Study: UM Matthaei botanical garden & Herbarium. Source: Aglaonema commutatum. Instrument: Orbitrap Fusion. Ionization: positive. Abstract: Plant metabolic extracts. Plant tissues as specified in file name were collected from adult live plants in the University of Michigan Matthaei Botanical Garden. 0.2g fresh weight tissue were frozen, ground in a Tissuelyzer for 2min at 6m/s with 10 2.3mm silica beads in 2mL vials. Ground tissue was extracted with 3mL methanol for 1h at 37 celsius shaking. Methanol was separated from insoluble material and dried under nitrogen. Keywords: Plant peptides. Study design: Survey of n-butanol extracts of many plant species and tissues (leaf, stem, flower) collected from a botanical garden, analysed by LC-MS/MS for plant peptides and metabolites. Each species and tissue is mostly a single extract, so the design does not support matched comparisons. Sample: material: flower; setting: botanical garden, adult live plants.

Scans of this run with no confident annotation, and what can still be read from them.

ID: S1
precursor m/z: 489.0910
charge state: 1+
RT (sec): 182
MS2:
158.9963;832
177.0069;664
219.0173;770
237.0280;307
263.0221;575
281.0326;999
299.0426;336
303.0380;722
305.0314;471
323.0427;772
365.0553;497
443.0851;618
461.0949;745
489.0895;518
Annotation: Reads as metal adduct ion. Estimated probability 0.51.

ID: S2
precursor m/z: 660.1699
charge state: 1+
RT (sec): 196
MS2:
64.0104;42
78.1086;38
110.8499;46
145.0607;999 [C5H9N2O3+]
199.0715;87 [C8H11N2O4+]
211.0708;123 [C9H11N2O4+]
225.1078;41 [C7H17N2O6+]
257.0757;54 [C10H13N2O6+]
264.0321;381
337.9544;88
393.0733;147
405.0729;60
585.1386;70 [C24H29N2O13S+ loss of C2H5NO2]
660.1688;99 [C26H34N3O15S+ (precursor)]
Annotation: Tentative composition C26H34N3O15S+. Estimated probability 0.68.
Ranked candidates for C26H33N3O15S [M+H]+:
  6% NC(CCC(=O)NC(CSc1c(C=CC(=O)OC2CC(O)(C(=O)O)CC(O)C2O)ccc(O)c1O)C(=O)NCC(=O)O)C(=O)O (in silico)
  4% NC(CCC(=O)NC(CSc1cc(C=CC(=O)OC2CC(O)(C(=O)O)CC(O)C2O)cc(O)c1O)C(=O)NCC(=O)O)C(=O)O (in silico)
  90% something else

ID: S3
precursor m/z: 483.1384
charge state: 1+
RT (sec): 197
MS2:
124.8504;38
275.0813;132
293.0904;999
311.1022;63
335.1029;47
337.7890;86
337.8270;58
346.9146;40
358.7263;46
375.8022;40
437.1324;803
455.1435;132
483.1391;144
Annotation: Ranked ion formulas (unconfirmed): C24H23N2O9+, score 0.56. Assuming C24H23N2O9+: assigned ions: 455.1435 C23H23N2O8+, 437.1324 C23H21N2O7+, 335.1029 C19H15N2O4+, 311.1022 C17H15N2O4+, 275.0813 C17H11N2O2+. Neutral losses: CO to 455.1435, CH2O2 to 437.1324.

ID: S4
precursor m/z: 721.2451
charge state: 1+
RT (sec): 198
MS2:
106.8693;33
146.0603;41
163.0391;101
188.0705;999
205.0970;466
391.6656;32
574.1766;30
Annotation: Ranked ion formulas (unconfirmed): C33H41N2O16+, score 0.48.

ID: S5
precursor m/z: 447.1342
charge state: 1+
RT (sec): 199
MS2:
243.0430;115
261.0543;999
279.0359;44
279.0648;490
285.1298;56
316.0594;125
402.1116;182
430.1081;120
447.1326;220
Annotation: Ranked ion formulas (unconfirmed): C20H23N4O6S+, score 0.36. Neutral losses: NH3 to 430.1081, CH3NO to 402.1116.

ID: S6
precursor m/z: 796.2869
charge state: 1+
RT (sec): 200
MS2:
164.0916;999 [C6H14NO4+]
177.0544;584 [C10H9O3+]
326.1454;152 [C12H24NO9+]
339.1085;59 [C16H19O8+]
796.2830;44 [C33H50NO21+ (precursor)]
Annotation: Tentative composition C33H50NO21+. Estimated probability 0.84.

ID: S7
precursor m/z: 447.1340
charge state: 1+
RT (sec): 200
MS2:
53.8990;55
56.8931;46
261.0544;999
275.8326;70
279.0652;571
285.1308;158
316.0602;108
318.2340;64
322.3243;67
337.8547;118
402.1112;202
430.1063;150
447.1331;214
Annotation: Ranked ion formulas (unconfirmed): C28H19N2O4+, score 0.78; C20H23N4O6S+, score 0.22. Assuming C28H19N2O4+: assigned ions: 430.1063 C28H16NO4+, 402.1112 C27H16NO3+, 316.0602 C19H10NO4+, 279.0652 C17H11O4+, 261.0544 C17H9O3+.

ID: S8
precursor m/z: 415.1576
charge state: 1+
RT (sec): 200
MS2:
191.1027;49
209.1146;999 [C10H18NaO3+]
253.1045;285 [C11H18NaO5+]
415.1568;170 [C17H28NaO10+ (precursor)]
Annotation: Tentative composition C17H28NaO10+. This ion alone may not settle the call. Estimated probability 0.68.

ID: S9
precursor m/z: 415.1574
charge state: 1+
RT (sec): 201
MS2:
191.1041;49 [C10H16NaO2+]
209.1145;999 [C10H18NaO3+]
253.1040;364 [C11H18NaO5+]
337.8628;42
415.1575;212 [C17H28NaO10+ (precursor)]
Annotation: Tentative composition C17H28NaO10+. This ion alone may not settle the call. Estimated probability 0.68.

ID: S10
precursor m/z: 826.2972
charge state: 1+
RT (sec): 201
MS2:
78.9463;42
164.0917;999 [C6H14NO4+]
177.0544;514 [C10H9O3+]
322.8005;54
326.1437;220 [C12H24NO9+]
730.5032;68
Annotation: C34H52NO22+; most likely C17H24O11 as [2M+NH4]+. No structure assigned. This ion alone may not settle the call. Estimated probability 0.73.

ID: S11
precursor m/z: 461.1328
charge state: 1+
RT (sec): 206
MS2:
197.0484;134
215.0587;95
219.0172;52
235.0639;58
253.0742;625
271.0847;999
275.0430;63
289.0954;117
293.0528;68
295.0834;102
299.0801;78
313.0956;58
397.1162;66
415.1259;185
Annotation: Reads as metal adduct ion. Estimated probability 0.67.

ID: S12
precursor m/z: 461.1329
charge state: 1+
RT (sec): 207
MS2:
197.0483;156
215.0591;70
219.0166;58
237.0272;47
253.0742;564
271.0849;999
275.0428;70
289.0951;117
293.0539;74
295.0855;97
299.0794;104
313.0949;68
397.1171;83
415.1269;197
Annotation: Reads as metal adduct ion. Estimated probability 0.67.

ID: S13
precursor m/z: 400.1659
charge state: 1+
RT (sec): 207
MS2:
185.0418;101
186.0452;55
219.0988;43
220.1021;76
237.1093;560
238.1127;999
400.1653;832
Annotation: Ranked ion formulas (unconfirmed): C19H27N3NaO3S+, score 0.09. Neutral losses: C6H10O5 to 238.1127.

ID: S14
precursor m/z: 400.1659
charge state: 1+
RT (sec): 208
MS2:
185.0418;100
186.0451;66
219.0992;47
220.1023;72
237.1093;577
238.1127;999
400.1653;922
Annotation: Ranked ion formulas (unconfirmed): C19H27N3NaO3S+, score 0.09. Neutral losses: C6H10O5 to 238.1127.

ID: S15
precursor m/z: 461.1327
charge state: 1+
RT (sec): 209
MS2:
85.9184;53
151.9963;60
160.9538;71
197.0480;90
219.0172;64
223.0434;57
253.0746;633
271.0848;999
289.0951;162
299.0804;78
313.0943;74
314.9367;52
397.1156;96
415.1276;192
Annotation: Reads as metal adduct ion. Estimated probability 0.67.
